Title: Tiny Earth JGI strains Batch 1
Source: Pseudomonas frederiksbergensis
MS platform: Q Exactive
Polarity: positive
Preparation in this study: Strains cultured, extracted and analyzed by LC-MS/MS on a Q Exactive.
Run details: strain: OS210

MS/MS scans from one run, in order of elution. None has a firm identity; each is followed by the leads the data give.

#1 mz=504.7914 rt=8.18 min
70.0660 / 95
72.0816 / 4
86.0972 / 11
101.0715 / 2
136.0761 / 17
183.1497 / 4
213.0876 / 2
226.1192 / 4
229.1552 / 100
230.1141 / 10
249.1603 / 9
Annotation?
Fragments with one fitting formula: 136.0761 C8H10NO+, 86.0972 C5H12N+. Formula: undetermined. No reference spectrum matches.

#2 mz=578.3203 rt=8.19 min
70.0660 / 56 C4H8N+
72.0817 / 11 C4H10N+
86.0971 / 3
103.0397 / 2
110.0719 / 3
136.0759 / 5 C8H10NO+
183.1496 / 4 C10H19N2O+
211.1443 / 2
223.1082 / 33 C11H15N2O3+
229.1553 / 100 C11H21N2O3+
251.1032 / 18 C12H15N2O4+
328.2247 / 4
350.1730 / 2
Annotation?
Tentative composition C28H44N5O8+. This ion alone may not settle the call. Confidence 0.87.

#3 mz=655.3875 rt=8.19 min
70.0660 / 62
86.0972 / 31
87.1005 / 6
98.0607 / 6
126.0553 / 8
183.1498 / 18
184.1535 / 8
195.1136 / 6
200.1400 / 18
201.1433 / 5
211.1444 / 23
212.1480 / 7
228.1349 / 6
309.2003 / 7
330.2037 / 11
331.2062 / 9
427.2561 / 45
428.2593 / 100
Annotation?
Likely formula C30H51N7O9 ([M+H]+, ion C30H52N7O9+). The selected precursor is its M+1 isotope peak. Confidence 0.72.

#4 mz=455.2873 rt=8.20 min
69.0708 / 2
70.0660 / 29 C4H8N+
72.0816 / 6 C4H10N+
84.0451 / 2
86.0972 / 100 C5H12N+
102.0555 / 7 C4H8NO2+
110.0719 / 2
185.1654 / 7 C10H21N2O+
197.1289 / 2
213.1603 / 2
215.1396 / 53 C10H19N2O3+
229.1551 / 3
243.1345 / 95 C11H19N2O4+
356.2188 / 16 C17H30N3O5+
What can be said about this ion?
Likely formula C22H38N4O6 ([M+H]+, ion C22H39N4O6+). Likely class: Carboxylic acids and derivatives. Confidence 0.81.
Possible structures for C22H38N4O6 [M+H]+ (probability): 0.05 CCC(C)C1NC(=O)C(CCC(=O)O)NC(=O)C(C(C)CC)NC(=O)C(C(C)C)NC1=O (in silico); 0.03 CCC(C)C1NC(=O)C(CCC(=O)O)NC(=O)C(C(C)C)NC(=O)C(C(C)CC)NC1=O (in silico); 0.03 CCC(C)C1NC(=O)C(CCC(=O)O)NC(=O)C(CC(C)C)NC(=O)C(C(C)C)NC1=O (in silico); 0.89 something else

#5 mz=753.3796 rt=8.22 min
70.0660 / 100 C4H8N+
72.0816 / 7 C4H10N+
86.0972 / 14 C5H12N+
115.0872 / 19 C5H11N2O+
147.0767 / 15 C5H11N2O3+
169.1341 / 12 C9H17N2O+
173.1288 / 13 C8H17N2O2+
198.1244 / 7 C9H16N3O2+
201.1242 / 15 C9H17N2O3+
211.1445 / 9 C11H19N2O2+
215.1396 / 27 C10H19N2O3+
226.1192 / 51 C10H16N3O3+
244.1298 / 84 C10H18N3O4+
298.1774 / 6 C14H24N3O4+
340.1619 / 9
355.1618 / 21
440.2519 / 13
472.2408 / 28
Identity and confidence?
Likely formula C33H52N8O12 ([M+H]+, ion C33H53N8O12+). This scan alone may not settle the call. Confidence 0.73.

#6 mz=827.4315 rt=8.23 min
70.0659 / 94 C4H8N+
86.0971 / 9 C5H12N+
98.0608 / 20 C5H8NO+
120.0814 / 80 C8H10N+
126.0556 / 8 C6H8NO2+
195.1135 / 20 C10H15N2O2+
209.0923 / 8 C10H13N2O3+
217.1342 / 59 C13H17N2O+
245.1137 / 29 C10H17N2O5+
245.1289 / 63 C14H17N2O2+
342.1818 / 37 C19H24N3O3+
358.2114 / 18 C17H30N2O6+•
427.2703 / 20 C23H39O7+
455.2658 / 45
472.2944 / 12 C25H38N5O4+
555.3295 / 10
583.3254 / 60
827.4343 / 100 C40H59N8O11+ precursor
Identity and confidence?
Likely formula C40H58N8O11 ([M+H]+, ion C40H59N8O11+). Confidence 0.89.

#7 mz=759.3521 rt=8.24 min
70.0660 / 100 C4H8N+
71.0693 / 12
125.0714 / 9 C6H9N2O+
159.0921 / 33 C10H11N2+
160.0957 / 10
184.1085 / 7 C8H14N3O2+
195.0767 / 8 C9H11N2O3+
199.1083 / 13 C9H15N2O3+
217.1342 / 16 C13H17N2O+
227.1031 / 25 C10H15N2O4+
228.1073 / 8
229.1190 / 12 C10H17N2O4+
294.1246 / 12 C17H16N3O2+
295.1284 / 9
344.1824 / 33 C15H26N3O6+
345.1854 / 18 C24H25O2+
399.1900 / 8 C17H27N4O7+
589.3084 / 12
Annotation?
Tentative composition C43H47N6O7+. Confidence 0.80.

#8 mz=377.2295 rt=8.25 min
70.0660 / 100 C4H8N+
71.0693 / 7
72.0816 / 15 C4H10N+
74.0609 / 6 C3H8NO+
84.0451 / 6 C4H6NO+
86.0971 / 10 C5H12N+
101.0716 / 7 C4H9N2O+
130.0503 / 8 C5H8NO3+
147.0767 / 23 C5H11N2O3+
169.1340 / 11 C9H17N2O+
173.1289 / 38 C8H17N2O2+
201.1239 / 19 C9H17N2O3+
211.1445 / 6 C11H19N2O2+
227.1030 / 6
229.1551 / 14 C11H21N2O3+
230.1588 / 14
244.1296 / 47
377.2278 / 7 C17H33N2O7+ precursor
What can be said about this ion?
Tentative composition C17H33N2O7+. The call may need more than this one scan. Confidence 0.54.

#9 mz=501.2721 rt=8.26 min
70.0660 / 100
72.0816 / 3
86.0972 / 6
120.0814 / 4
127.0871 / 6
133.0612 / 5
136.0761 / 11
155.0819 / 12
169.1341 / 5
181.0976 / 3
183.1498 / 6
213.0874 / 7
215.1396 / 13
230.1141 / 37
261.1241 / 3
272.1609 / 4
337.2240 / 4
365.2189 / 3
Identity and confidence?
Fragments with one fitting formula: 155.0819 C7H11N2O2+, 136.0761 C8H10NO+, 127.0871 C6H11N2O+, 86.0972 C5H12N+. Formula: undetermined. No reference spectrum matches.

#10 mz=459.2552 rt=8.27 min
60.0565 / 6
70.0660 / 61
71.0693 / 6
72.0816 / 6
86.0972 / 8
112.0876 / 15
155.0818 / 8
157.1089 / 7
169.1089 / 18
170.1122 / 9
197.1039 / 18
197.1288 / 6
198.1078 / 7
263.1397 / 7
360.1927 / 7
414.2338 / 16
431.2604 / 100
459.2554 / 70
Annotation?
Tentative composition C22H32N7O4+. The selected precursor is its M+1 isotope peak.

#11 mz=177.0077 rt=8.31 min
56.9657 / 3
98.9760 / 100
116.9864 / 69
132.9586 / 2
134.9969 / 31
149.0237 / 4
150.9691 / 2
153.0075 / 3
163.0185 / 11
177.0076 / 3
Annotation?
Likely calcium adduct ion: CaC4H9O5+. Confidence 0.91.

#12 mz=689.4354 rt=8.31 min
70.0660 / 51 C4H8N+
86.0972 / 9 C5H12N+
110.0719 / 42 C5H8N3+
136.0764 / 2
138.0665 / 8 C6H8N3O+
178.1345 / 11 C10H16N3+
183.1495 / 10 C10H19N2O+
211.1447 / 10 C11H19N2O2+
223.1559 / 36 C11H19N4O+
229.1552 / 100 C11H21N2O3+
251.1507 / 50
439.2919 / 16
461.2885 / 10 C23H37N6O4+
672.3826 / 2
689.4429 / 17 C34H57N8O7+ precursor
Annotation?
[M+H]+ of C34H56N8O7; a weak lead is CC(C)CC(NC(=O)C1CCCN1C(=O)C(CC(C)C)NC(=O)C1CCCN1C(=O)C(CC(C)C)NC(=O)C(N)Cc1cnc[nH]1)C(=O)O or something close to it. Confidence 0.51.
Possible structures for C34H56N8O7 [M+H]+ (probability): 0.31 CC(C)CC(NC(=O)C1CCCN1C(=O)C(CC(C)C)NC(=O)C1CCCN1C(=O)C(CC(C)C)NC(=O)C(N)Cc1cnc[nH]1)C(=O)O; 0.04 CC(C)CC(N)C(=O)NC(Cc1cnc[nH]1)C(=O)NC(CC(C)C)C(=O)N1CCCC1C(=O)NC(CC(C)C)C(=O)N1CCCC1C(=O)O; 0.65 something else

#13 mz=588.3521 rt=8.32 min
70.0660 / 100 C4H8N+
86.0971 / 9 C5H12N+
116.0710 / 10 C5H10NO2+
122.0717 / 9 C6H8N3+
183.1498 / 37 C10H19N2O+
199.1084 / 19 C9H15N2O3+
211.1446 / 30 C11H19N2O2+
217.1341 / 12 C13H17N2O+
227.1031 / 32 C10H15N2O4+
229.1187 / 10 C10H17N2O4+
229.1555 / 10 C11H21N2O3+
235.1561 / 12 C12H19N4O+
245.1290 / 9 C14H17N2O2+
263.1509 / 30
286.1763 / 8 C13H24N3O4+
326.2079 / 9 C16H28N3O4+
344.1823 / 51 C15H26N3O6+
473.2876 / 7 C24H37N6O4+
Annotation?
Likely formula C29H45N7O6 ([M+H]+, ion C29H46N7O6+). Confidence 0.73.

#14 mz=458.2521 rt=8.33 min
60.0565 / 4
70.0660 / 34 C4H8N+
112.0875 / 21 C5H10N3+
115.0871 / 3
127.0870 / 5 C6H11N2O+
140.0822 / 5 C6H10N3O+
154.0978 / 5 C7H12N3O+
155.0818 / 10 C7H11N2O2+
157.1088 / 12 C6H13N4O+
169.1088 / 27 C7H13N4O+
197.1038 / 23 C8H13N4O2+
214.1302 / 4
217.1340 / 7 C13H17N2O+
310.1994 / 2
311.1832 / 7 C13H23N6O3+
413.2304 / 14 C21H29N6O3+
430.2571 / 100 C21H32N7O3+
458.2521 / 76 C22H32N7O4+ precursor
Best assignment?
Tentative composition C22H32N7O4+. Likely class: Carboxylic acids and derivatives. Confidence 0.80.
Possible structures for C22H31N7O4 [M+H]+ (probability): 0.08 N=C(N)NCCCC1NC(=O)CNC(=O)C2CCCN2C(=O)C(Cc2ccccc2)NC1=O (in silico); 0.04 N=C(N)NCCCC1NC(=O)C(Cc2ccccc2)NC(=O)C2CCCN2C(=O)CNC1=O (in silico); 0.88 something else

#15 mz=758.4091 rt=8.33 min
70.0660 / 100 C4H8N+
72.0817 / 5 C4H10N+
120.0814 / 5 C8H10N+
159.0921 / 20 C10H11N2+
184.1086 / 5 C8H14N3O2+
199.1082 / 22 C9H15N2O3+
217.1340 / 27 C13H17N2O+
227.1031 / 43 C10H15N2O4+
229.1187 / 16 C10H17N2O4+
245.1290 / 12 C14H17N2O2+
268.1667 / 5 C13H22N3O3+
294.1242 / 9 C17H16N3O2+
326.1714 / 5 C15H24N3O5+
344.1823 / 67 C15H26N3O6+
398.1833 / 9
399.1674 / 6
513.2101 / 5 C24H29N6O7+
588.3043 / 18 C29H42N5O8+
Annotation?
Likely formula C37H55N7O10 ([M+H]+, ion C37H56N7O10+). Likely class: Carboxylic acids and derivatives. This scan alone may not settle the call. Confidence 0.86.
Possible structures for C37H55N7O10 [M+H]+ (probability): 0.15 CC(NC(=O)C(N)C(C)C)C(=O)N1CCCC1C(=O)NC(Cc1ccccc1)C(=O)N1CCCC1C(=O)NC(CCC(=O)O)C(=O)NC(C(=O)O)C(C)C (in silico); 0.85 something else
